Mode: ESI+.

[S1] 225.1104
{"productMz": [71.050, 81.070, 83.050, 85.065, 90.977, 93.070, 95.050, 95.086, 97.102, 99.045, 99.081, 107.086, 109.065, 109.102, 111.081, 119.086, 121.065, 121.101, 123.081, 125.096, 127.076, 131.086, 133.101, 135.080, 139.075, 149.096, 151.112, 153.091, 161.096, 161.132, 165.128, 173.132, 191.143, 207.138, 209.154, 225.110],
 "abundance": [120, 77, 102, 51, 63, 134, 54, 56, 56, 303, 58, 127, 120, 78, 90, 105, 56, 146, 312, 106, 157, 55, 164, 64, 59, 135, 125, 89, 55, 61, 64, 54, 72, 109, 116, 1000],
 "label": ["C4H7O+ loss of C6H11NaO3", "C6H9+ loss of C4H9NaO4", "C5H7O+ loss of C5H11NaO3", "C5H9O+ loss of C5H9NaO3", "", "C7H9+ loss of C3H9NaO4", "C6H7O+ loss of C4H11NaO3", "C7H11+ loss of C3H7NaO4", "C7H13+ loss of C3H5NaO4", "C5H7O2+ loss of C5H11NaO2", "C6H11O+ loss of C4H7NaO3", "C8H11+ loss of C2H7NaO4", "C7H9O+ loss of C3H9NaO3", "C8H13+ loss of C2H5NaO4", "C7H11O+ loss of C3H7NaO3", "C9H11+ loss of CH7NaO4", "C8H9O+ loss of C2H9NaO3", "C9H13+ loss of CH5NaO4", "C8H11O+ loss of C2H7NaO3", "C8H13O+ loss of C2H5NaO3", "C7H11O2+ loss of C3H7NaO2", "C10H11+ loss of H7NaO4", "C10H13+ loss of H5NaO4", "C9H11O+ loss of CH7NaO3", "C8H11O2+ loss of C2H7NaO2", "C10H13O+ loss of H5NaO3", "C10H15O+ loss of H3NaO3", "C9H13O2+ loss of CH5NaO2", "", "", "", "", "", "", "", "C10H18NaO4+ precursor"]}
Interpretation: Ion formula probably C10H18NaO4+. The call may need more than this one scan. Observed at 151 s.

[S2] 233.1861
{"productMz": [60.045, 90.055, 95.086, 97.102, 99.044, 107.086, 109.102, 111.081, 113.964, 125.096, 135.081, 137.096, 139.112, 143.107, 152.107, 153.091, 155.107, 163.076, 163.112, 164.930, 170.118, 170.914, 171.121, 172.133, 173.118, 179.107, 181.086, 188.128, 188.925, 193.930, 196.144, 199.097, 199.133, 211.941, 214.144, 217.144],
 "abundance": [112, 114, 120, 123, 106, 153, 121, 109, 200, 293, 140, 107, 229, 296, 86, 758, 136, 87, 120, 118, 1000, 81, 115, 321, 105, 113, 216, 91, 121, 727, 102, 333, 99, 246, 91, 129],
 "label": ["C2H6NO+ loss of C9H19NO2", "C3H8NO2+ loss of C8H17NO", "C7H11+ loss of C4H14N2O3", "C7H13+ loss of C4H12N2O3", "C5H7O2+ loss of C6H18N2O", "C8H11+ loss of C3H14N2O3", "C8H13+ loss of C3H12N2O3", "C7H11O+ loss of C4H14N2O2", "", "C8H13O+ loss of C3H12N2O2", "", "C9H13O+ loss of C2H12N2O2", "C9H15O+ loss of C2H10N2O2", "C8H15O2+ loss of C3H10N2O", "C9H14NO+ loss of C2H11NO2", "", "C9H15O2+ loss of C2H10N2O", "", "", "", "C9H16NO2+ loss of C2H9NO", "", "", "C9H18NO2+ loss of C2H7NO", "C9H17O3+ loss of C2H8N2", "", "", "C9H18NO3+ loss of C2H7N", "", "", "", "", "", "", "", ""]}
Interpretation: Ion formula probably C11H25N2O3+. This ion alone may not settle the call. Observed at 152 s.

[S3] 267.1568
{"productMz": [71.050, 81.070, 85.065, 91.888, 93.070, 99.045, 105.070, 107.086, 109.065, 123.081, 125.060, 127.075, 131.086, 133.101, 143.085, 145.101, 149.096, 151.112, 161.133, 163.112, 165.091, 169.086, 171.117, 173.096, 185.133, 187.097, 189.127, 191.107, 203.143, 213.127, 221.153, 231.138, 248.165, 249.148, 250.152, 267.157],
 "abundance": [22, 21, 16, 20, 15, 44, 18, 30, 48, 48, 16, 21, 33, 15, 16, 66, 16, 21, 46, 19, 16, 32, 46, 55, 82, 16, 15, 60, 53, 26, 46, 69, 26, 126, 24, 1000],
 "label": ["C4H7O+ loss of C9H17NaO3", "C6H9+ loss of C7H15NaO4", "C5H9O+ loss of C8H15NaO3", "", "C7H9+ loss of C6H15NaO4", "C5H7O2+ loss of C8H17NaO2", "C8H9+ loss of C5H15NaO4", "C8H11+ loss of C5H13NaO4", "C7H9O+ loss of C6H15NaO3", "C8H11O+ loss of C5H13NaO3", "C7H9O2+ loss of C6H15NaO2", "C7H11O2+ loss of C6H13NaO2", "C10H11+ loss of C3H13NaO4", "C10H13+ loss of C3H11NaO4", "C11H11+ loss of C2H13NaO4", "C11H13+ loss of C2H11NaO4", "C10H13O+ loss of C3H11NaO3", "C10H15O+ loss of C3H9NaO3", "C12H17+ loss of CH7NaO4", "C11H15O+ loss of C2H9NaO3", "C10H13O2+ loss of C3H11NaO2", "C9H13O3+ loss of C4H11NaO", "C13H15+ loss of H9NaO4", "", "", "C9H15O4+ loss of C4H9Na", "C13H17O+ loss of H7NaO3", "", "", "", "", "", "", "C13H22NaO3+ loss of H2O", "", "C13H24NaO4+ precursor"]}
Interpretation: Ion C13H24NaO4+, likely [M+Na]+ of C13H24O4; structure open. This scan alone may not settle the call. Observed at 153 s.

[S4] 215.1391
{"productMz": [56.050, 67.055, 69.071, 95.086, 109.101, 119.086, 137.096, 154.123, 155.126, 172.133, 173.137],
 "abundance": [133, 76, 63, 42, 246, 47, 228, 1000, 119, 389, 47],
 "label": ["C3H6N+ loss of C7H13NO3", "C5H7+ loss of C5H12N2O3", "C5H9+ loss of C5H10N2O3", "C7H11+ loss of C3H8N2O3", "C8H13+ loss of C2H6N2O3", "C9H11+ loss of CH8N2O3", "C9H13O+ loss of CH6N2O2", "C9H16NO+ loss of CH3NO2", "", "C9H18NO2+ loss of HNCO", ""]}
Interpretation: [M+H]+ of C10H18N2O3, probably Dethiobiotin, CC1NC(=O)NC1CCCCCC(=O)O. Observed at 153 s.
Candidates for C10H18N2O3 [M+H]+, with the chance of each: Dethiobiotin, CC1NC(=O)NC1CCCCCC(=O)O 0.78; other 0.22

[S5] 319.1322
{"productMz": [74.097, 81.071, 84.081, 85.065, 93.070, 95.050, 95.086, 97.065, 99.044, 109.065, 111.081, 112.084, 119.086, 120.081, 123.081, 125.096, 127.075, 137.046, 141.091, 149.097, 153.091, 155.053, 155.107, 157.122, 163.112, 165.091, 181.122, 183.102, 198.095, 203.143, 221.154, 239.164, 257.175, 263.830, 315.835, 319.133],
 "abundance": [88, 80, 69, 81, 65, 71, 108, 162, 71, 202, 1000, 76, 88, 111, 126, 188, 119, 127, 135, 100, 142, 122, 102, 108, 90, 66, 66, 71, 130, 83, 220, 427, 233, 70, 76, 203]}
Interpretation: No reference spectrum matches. Formula: undetermined. Fragments with one fitting formula: 165.091 C10H13O2+, 163.112 C11H15O+, 155.107 C9H15O2+, 153.091 C9H13O2+, 149.097 C10H13O+, 141.091 C8H13O2+, 137.046 C5H5N4O+, 127.075 C7H11O2+, 125.096 C8H13O+, 123.081 C8H11O+, 120.081 C8H10N+, 119.086 C9H11+, 111.081 C7H11O+, 109.065 C7H9O+, 99.044 C5H7O2+, 97.065 C6H9O+, 95.086 C7H11+, 95.050 C6H7O+, 93.070 C7H9+, 85.065 C5H9O+, 84.081 C5H10N+. Observed at 154 s.

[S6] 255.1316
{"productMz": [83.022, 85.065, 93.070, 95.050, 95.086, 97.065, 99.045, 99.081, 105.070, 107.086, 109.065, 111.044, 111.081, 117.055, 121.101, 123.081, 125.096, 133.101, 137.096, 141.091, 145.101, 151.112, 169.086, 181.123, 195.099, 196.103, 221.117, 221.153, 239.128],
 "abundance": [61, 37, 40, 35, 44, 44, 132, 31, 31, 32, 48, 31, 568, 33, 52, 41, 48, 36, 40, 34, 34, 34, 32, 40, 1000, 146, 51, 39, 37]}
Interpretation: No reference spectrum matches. Formula: undetermined. Fragments with one fitting formula: 111.081 C7H11O+, 99.045 C5H7O2+. Observed at 154 s.

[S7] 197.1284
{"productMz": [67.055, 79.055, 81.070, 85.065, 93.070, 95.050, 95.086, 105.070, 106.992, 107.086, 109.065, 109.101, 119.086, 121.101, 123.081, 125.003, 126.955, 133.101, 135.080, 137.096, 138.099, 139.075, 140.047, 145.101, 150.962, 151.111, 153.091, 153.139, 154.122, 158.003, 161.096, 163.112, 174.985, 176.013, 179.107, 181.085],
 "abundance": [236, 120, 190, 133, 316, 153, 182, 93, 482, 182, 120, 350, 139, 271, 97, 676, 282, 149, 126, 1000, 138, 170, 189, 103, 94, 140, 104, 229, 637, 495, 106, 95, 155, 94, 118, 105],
 "label": ["C5H7+ loss of C5H10N2O2", "C6H7+ loss of C4H10N2O2", "C6H9+ loss of C4H8N2O2", "C5H9O+ loss of C5H8N2O", "C7H9+ loss of C3H8N2O2", "C6H7O+ loss of C4H10N2O", "C7H11+ loss of C3H6N2O2", "C8H9+ loss of C2H8N2O2", "", "C8H11+ loss of C2H6N2O2", "C7H9O+ loss of C3H8N2O", "C8H13+ loss of C2H4N2O2", "C9H11+ loss of CH6N2O2", "C9H13+ loss of CH4N2O2", "C8H11O+ loss of C2H6N2O", "", "", "", "C9H11O+ loss of CH6N2O", "C9H13O+ loss of CH4N2O", "", "C8H11O2+ loss of C2H6N2", "", "", "", "", "C9H13O2+ loss of CH4N2", "C9H17N2+ loss of CO2", "C9H16NO+ loss of HNCO", "", "", "", "", "", "", ""]}
Interpretation: Ion formula probably C10H17N2O2+. Observed at 154 s.

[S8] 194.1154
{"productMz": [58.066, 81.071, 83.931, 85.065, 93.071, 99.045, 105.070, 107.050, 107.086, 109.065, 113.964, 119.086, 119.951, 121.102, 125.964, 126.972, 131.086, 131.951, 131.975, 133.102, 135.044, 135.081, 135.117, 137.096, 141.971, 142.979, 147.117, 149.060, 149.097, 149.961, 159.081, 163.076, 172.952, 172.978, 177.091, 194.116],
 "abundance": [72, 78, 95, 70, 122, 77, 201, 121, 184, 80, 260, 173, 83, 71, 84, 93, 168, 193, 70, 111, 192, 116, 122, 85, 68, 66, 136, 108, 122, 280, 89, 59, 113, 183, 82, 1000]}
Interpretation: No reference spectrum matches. Formula: undetermined. Fragments with one fitting formula: 99.045 C5H7O2+. Observed at 156 s.

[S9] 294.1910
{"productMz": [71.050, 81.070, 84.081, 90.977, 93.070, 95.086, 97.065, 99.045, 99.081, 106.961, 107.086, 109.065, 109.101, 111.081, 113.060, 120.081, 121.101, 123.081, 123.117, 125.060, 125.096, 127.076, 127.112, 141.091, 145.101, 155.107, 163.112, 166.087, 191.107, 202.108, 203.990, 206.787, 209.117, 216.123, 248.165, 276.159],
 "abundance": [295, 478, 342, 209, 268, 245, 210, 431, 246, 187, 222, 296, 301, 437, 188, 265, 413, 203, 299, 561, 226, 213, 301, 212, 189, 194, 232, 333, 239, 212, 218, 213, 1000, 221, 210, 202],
 "label": ["C4H7O+", "C6H9+", "", "", "C7H9+", "C7H11+ loss of C6H17NO6", "C6H9O+ loss of C7H19NO5", "C5H7O2+ loss of C8H21NO4", "C6H11O+ loss of C7H17NO5", "", "C8H11+ loss of C5H17NO6", "C7H9O+ loss of C6H19NO5", "C8H13+ loss of C5H15NO6", "C7H11O+ loss of C6H17NO5", "C6H9O2+ loss of C7H19NO4", "", "C9H13+ loss of C4H15NO6", "C8H11O+ loss of C5H17NO5", "C9H15+ loss of C4H13NO6", "C7H9O2+ loss of C6H19NO4", "C8H13O+ loss of C5H15NO5", "C7H11O2+ loss of C6H17NO4", "C8H15O+ loss of C5H13NO5", "C8H13O2+ loss of C5H15NO4", "C11H13+ loss of C2H15NO6", "C9H15O2+ loss of C4H13NO4", "C11H15O+ loss of C2H13NO5", "", "C12H15O2+ loss of CH13NO4", "", "", "", "C12H17O3+ loss of CH11NO3", "C10H18NO4+ loss of C3H10O2", "", ""]}
Interpretation: Ion formula probably C13H28NO6+. This scan alone may not settle the call. Observed at 156 s.

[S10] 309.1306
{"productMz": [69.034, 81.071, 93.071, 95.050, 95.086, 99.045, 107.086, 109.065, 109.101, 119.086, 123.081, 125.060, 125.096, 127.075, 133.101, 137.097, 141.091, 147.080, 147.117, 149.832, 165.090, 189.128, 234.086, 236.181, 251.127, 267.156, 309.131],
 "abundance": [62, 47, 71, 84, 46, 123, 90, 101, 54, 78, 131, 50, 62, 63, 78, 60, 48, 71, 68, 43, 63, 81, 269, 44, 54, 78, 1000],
 "label": ["C4H5O+", "C6H9+", "C7H9+", "C6H7O+", "C7H11+", "C5H7O2+", "C8H11+", "C7H9O+", "C8H13+", "C9H11+ loss of C5H11NaO6", "C8H11O+ loss of C6H11NaO5", "C7H9O2+ loss of C7H13NaO4", "C8H13O+ loss of C6H9NaO5", "C7H11O2+ loss of C7H11NaO4", "C10H13+ loss of C4H9NaO6", "C9H13O+ loss of C5H9NaO5", "C8H13O2+ loss of C6H9NaO4", "C10H11O+ loss of C4H11NaO5", "C11H15+ loss of C3H7NaO6", "", "C10H13O2+ loss of C4H9NaO4", "C13H17O+ loss of CH5NaO5", "C11H15NaO4+•", "", "C12H20NaO4+ loss of C2H2O2", "", "C14H22NaO6+ precursor"]}
Interpretation: Ion C14H22NaO6+, likely [M+Na]+ of C14H22O6; structure open. Likely class: Benzene and substituted derivatives. This scan alone may not settle the call. Observed at 157 s.
Candidates for C14H22O6 [M+Na]+, with the chance of each: COc1cc(CCCO)cc(OC)c1OC(CO)CO 0.46; other 0.54

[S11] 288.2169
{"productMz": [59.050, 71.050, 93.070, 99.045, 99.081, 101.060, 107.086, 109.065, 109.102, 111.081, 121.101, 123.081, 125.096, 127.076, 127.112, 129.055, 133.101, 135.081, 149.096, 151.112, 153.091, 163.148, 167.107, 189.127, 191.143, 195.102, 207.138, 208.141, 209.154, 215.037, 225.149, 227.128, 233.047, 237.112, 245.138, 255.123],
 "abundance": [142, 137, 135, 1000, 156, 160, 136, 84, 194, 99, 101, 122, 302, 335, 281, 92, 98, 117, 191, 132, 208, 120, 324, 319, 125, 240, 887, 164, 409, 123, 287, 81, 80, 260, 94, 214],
 "label": ["C3H7O+", "C4H7O+", "C7H9+ loss of C8H21NO4", "C5H7O2+ loss of C10H23NO2", "C6H11O+ loss of C9H19NO3", "C5H9O2+ loss of C10H21NO2", "C8H11+ loss of C7H19NO4", "C7H9O+ loss of C8H21NO3", "C8H13+ loss of C7H17NO4", "C7H11O+ loss of C8H19NO3", "C9H13+ loss of C6H17NO4", "C8H11O+ loss of C7H19NO3", "C8H13O+ loss of C7H17NO3", "C7H11O2+ loss of C8H19NO2", "C8H15O+ loss of C7H15NO3", "C6H9O3+ loss of C9H21NO", "C10H13+ loss of C5H17NO4", "C9H11O+ loss of C6H19NO3", "C10H13O+ loss of C5H17NO3", "C10H15O+ loss of C5H15NO3", "C9H13O2+ loss of C6H17NO2", "C12H19+ loss of C3H11NO4", "", "C13H17O+ loss of C2H13NO3", "C13H19O+ loss of C2H11NO3", "", "C13H19O2+ loss of C2H11NO2", "", "C13H21O2+ loss of C2H9NO2", "", "C13H21O3+ loss of C2H9NO", "", "", "", "", ""]}
Interpretation: Ion C15H30NO4+, likely [M+NH4]+ of C15H26O4; structure open. Observed at 157 s.

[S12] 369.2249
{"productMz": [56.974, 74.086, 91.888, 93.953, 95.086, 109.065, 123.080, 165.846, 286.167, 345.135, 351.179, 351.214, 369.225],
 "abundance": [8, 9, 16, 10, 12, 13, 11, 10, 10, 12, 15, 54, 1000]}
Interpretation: Ion formula probably C18H34NaO6+. Observed at 157 s.

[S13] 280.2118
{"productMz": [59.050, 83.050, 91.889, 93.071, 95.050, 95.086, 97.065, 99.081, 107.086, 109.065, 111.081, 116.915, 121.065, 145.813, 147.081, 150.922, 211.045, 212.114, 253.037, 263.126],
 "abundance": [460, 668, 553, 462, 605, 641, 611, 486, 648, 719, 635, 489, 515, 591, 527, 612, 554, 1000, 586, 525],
 "label": ["C3H7O+", "C5H7O+ loss of C8H23NO4", "", "C7H9+ loss of C6H21NO5", "C6H7O+ loss of C7H23NO4", "C7H11+ loss of C6H19NO5", "C6H9O+ loss of C7H21NO4", "C6H11O+ loss of C7H19NO4", "C8H11+ loss of C5H19NO5", "C7H9O+ loss of C6H21NO4", "C7H11O+ loss of C6H19NO4", "", "C8H9O+ loss of C5H21NO4", "", "C10H11O+ loss of C3H19NO4", "", "", "", "", ""]}
Interpretation: The ion is C13H30NO5+. This ion alone may not settle the call. Observed at 158 s.

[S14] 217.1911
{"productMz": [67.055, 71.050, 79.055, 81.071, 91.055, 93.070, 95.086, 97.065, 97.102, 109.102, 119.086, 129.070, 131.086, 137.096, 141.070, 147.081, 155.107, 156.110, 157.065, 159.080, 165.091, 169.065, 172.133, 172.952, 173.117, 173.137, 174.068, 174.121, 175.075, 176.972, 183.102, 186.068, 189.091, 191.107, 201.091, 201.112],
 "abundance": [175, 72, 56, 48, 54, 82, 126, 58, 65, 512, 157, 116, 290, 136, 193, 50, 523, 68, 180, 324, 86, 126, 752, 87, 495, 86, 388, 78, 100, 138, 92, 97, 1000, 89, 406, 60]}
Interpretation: Ion formula probably C11H25N2O2+. This ion alone may not settle the call. Much of the strong signal is not assigned to this ion. Observed at 159 s.

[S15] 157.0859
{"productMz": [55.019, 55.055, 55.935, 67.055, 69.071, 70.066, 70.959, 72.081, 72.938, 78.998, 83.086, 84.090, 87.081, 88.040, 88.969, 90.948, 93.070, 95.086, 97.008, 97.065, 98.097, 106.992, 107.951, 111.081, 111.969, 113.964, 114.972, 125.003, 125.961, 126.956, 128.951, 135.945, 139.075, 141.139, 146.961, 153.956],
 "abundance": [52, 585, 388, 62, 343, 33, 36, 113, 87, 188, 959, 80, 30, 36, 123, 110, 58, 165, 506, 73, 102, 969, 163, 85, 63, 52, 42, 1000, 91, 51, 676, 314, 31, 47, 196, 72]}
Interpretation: The ion is C8H13O3+. This ion alone may not settle the call. Much of the strong signal is not assigned to this ion. Observed at 159 s.

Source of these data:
Sample origin: Homo sapiens
Mass spectrometer: Q Exactive
Study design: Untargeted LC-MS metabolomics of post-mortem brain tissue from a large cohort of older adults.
Material: brain tissue
Study: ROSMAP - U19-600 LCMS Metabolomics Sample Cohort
Keywords: brain
